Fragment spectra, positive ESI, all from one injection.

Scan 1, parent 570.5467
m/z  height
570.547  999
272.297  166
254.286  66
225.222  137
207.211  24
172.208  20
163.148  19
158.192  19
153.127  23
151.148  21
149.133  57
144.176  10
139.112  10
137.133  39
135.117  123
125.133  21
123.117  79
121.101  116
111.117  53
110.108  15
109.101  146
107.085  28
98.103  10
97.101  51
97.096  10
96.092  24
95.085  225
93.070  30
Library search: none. No formula scored well. By mass alone: 163.148 C12H19+, 153.127 C10H17O+, 151.148 C11H19+, 149.133 C11H17+, 137.133 C10H17+, 135.117 C10H15+, 125.133 C9H17+, 123.117 C9H15+, 121.101 C9H13+, 111.117 C8H15+, 109.101 C8H13+, 107.085 C8H11+, 97.101 C7H13+, 95.085 C7H11+, 93.070 C7H9+. RT = 950 s

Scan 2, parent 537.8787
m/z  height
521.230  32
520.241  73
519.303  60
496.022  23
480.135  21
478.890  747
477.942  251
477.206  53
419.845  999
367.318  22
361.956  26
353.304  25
Reads as inorganic or metal-containing ion. RT = 919 s

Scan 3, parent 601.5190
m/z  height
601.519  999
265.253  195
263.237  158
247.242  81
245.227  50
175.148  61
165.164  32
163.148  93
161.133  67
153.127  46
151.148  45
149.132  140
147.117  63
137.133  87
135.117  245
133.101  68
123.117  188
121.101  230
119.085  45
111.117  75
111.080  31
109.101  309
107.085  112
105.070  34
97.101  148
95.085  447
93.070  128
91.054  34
Ion C39H69O4+, likely [M+H-H2O]+ of C39H70O5; structure open. RT = 920 s.
Peak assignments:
  601.519 C39H69O4+ precursor
  265.253 C18H33O+
  263.237 C18H31O+
  247.242 C18H31+
  245.227 C18H29+
  175.148 C13H19+
  165.164 C12H21+
  163.148 C12H19+
  161.133 C12H17+
  153.127 C10H17O+
  151.148 C11H19+
  149.132 C11H17+
  147.117 C11H15+
  137.133 C10H17+
  135.117 C10H15+
  133.101 C10H13+
  123.117 C9H15+
  121.101 C9H13+
  119.085 C9H11+
  111.117 C8H15+
  111.080 C7H11O+
  109.101 C8H13+
  107.085 C8H11+
  105.070 C8H9+
  97.101 C7H13+
  95.085 C7H11+
  93.070 C7H9+
  91.054 C7H7+

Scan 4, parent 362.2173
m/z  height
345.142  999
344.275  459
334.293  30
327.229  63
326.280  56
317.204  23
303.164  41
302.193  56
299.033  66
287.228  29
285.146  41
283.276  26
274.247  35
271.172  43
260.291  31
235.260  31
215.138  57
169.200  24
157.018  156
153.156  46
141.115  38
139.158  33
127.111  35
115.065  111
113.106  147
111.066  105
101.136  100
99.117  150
Ion formula C17H32NO7+; adduct and structure open. A better scan would help confirm this. RT = 938 s

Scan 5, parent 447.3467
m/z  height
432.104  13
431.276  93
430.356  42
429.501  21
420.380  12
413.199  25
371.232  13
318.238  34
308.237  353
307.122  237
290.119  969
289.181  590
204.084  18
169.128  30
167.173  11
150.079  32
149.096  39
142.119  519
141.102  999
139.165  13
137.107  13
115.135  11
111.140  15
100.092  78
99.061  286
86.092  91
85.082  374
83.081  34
Ion formula probably C28H47O4+. Some main peaks are unassigned, so the spectrum may be mixed. RT = 933 s

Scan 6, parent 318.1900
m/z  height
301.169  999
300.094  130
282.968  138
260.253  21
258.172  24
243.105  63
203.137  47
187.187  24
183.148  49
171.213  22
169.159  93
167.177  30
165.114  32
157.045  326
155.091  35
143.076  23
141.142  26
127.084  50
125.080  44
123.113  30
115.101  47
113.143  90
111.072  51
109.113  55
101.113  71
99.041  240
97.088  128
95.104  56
Ion formula probably C15H28NO6+. A better scan would help confirm this. Some main peaks are unassigned, so the spectrum may be mixed. RT = 921 s

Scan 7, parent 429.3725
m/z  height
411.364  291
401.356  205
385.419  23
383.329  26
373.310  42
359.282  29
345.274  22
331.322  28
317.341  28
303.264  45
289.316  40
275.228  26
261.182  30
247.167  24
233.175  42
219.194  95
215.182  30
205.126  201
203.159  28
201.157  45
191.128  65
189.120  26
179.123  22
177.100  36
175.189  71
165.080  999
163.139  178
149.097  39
Ion formula probably C29H49O2+. Some main peaks are unassigned, so the spectrum may be mixed. RT = 961 s

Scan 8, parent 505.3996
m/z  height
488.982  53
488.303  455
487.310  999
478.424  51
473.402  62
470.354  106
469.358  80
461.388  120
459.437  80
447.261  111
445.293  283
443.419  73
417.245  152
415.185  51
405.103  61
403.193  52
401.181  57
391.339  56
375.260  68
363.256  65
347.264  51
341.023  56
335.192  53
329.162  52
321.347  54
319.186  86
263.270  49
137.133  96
Ion formula probably C30H53N2O4+. A better scan would help confirm this. RT = 937 s

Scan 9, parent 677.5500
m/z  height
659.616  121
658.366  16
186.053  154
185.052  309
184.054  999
Reads as inorganic or metal-containing ion. A better scan would help confirm this. RT = 966 s

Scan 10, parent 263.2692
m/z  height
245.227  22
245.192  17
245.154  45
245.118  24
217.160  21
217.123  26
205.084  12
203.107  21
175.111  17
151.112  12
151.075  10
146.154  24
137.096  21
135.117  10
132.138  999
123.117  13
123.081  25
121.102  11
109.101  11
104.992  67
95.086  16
Ion formula probably C14H35N2O2+. RT = 949 s.
Peak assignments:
  132.138 C7H18NO+

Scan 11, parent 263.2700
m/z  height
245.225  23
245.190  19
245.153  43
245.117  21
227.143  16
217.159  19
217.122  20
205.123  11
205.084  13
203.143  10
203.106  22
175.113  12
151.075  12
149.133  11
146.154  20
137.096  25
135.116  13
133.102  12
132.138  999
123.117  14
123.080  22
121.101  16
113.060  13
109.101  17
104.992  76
Ion formula probably C14H35N2O2+. RT = 924 s.
Peak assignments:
  132.138 C7H18NO+

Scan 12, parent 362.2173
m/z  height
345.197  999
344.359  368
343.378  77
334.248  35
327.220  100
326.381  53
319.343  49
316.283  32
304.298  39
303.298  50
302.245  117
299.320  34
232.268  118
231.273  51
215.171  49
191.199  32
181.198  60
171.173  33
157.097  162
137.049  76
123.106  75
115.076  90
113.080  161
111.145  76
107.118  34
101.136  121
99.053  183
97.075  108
Ion formula C17H32NO7+; adduct and structure open. A better scan would help confirm this. RT = 973 s

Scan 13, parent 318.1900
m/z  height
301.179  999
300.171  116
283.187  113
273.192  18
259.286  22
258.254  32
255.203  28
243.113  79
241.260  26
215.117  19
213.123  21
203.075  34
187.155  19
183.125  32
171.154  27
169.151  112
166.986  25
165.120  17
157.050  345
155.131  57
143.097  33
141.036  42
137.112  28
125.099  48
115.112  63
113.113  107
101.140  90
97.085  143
Ion formula C15H28NO6+; adduct and structure open. A better scan would help confirm this. Some main peaks are unassigned, so the spectrum may be mixed. RT = 945 s

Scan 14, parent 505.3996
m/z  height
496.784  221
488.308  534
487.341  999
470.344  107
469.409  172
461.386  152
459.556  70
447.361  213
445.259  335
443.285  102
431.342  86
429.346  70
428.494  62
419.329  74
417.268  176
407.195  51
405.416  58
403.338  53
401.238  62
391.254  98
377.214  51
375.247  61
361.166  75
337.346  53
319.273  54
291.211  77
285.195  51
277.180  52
Ion formula probably C30H53N2O4+. A better scan would help confirm this. RT = 916 s

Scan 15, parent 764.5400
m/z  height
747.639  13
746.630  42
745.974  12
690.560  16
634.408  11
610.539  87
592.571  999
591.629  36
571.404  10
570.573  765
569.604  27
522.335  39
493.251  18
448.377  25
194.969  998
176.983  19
Ion formula probably C40H79NO10P+. A better scan would help confirm this. RT = 956 s.
Peak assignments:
  610.539 C37H72NO5+
  194.969 C4H4O7P+

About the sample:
Organism or sample type: Homo sapiens
Mass spectrometer: LTQ Velos ETD
Clinical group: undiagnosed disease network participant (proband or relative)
Method: LC-MS/MS lipidomics, positive mode
Material: blood plasma
Title: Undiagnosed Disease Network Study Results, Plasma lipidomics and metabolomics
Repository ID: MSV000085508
